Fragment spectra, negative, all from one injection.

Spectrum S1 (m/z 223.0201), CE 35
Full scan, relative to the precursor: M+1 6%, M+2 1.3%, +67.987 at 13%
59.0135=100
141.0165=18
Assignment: Likely salt cluster ion: C6H9O6Na2-. RT = 7.2 min

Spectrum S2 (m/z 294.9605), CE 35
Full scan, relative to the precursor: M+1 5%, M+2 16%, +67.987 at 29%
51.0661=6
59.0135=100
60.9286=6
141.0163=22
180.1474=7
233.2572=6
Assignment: Likely salt cluster ion: C4H10O9PNaK-. This scan alone may not settle the call. RT = 7.2 min

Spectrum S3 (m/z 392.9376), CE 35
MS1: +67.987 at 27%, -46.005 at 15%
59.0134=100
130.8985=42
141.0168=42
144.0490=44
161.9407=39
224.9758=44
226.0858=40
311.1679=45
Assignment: Likely salt cluster ion: C6H13O11PNaK2-. This scan alone may not settle the call. RT = 7.2 min

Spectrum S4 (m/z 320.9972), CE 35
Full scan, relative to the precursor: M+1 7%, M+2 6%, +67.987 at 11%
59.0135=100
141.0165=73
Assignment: Likely salt cluster ion: C8H12O8Na2K-. RT = 7.2 min

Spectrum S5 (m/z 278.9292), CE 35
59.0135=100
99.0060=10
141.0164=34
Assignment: Likely salt cluster ion: C4H6O8ClNaK-. The spectrum may be mixed. RT = 7.2 min

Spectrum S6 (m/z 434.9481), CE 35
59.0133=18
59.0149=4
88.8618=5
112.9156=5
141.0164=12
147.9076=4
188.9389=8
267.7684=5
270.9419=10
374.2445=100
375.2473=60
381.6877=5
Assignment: Likely salt cluster ion: C8H15O12PNaK2-. This scan alone may not settle the call. The spectrum may be mixed. RT = 7.2 min

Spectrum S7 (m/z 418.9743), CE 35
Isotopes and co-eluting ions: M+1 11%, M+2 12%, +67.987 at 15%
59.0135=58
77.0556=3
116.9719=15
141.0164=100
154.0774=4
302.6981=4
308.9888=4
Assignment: Likely salt cluster ion: C10H15O10Na2K2-. This scan alone may not settle the call. RT = 7.2 min

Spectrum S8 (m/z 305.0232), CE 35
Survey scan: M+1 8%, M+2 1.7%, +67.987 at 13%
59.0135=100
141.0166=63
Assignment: Likely salt cluster ion: C8H12O8Na3-. RT = 7.2 min

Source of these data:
Organism or sample type: Vibrio cholerae
MS platform: Thermo Fusion Orbitrap
Study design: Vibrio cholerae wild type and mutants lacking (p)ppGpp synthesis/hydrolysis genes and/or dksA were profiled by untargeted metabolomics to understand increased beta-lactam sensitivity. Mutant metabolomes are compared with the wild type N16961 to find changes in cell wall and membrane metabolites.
Run details: strain: N16961 background; material: bacterial cells; method: hilic neg; factor: mutanat; sample source: Bacterial origin
Project: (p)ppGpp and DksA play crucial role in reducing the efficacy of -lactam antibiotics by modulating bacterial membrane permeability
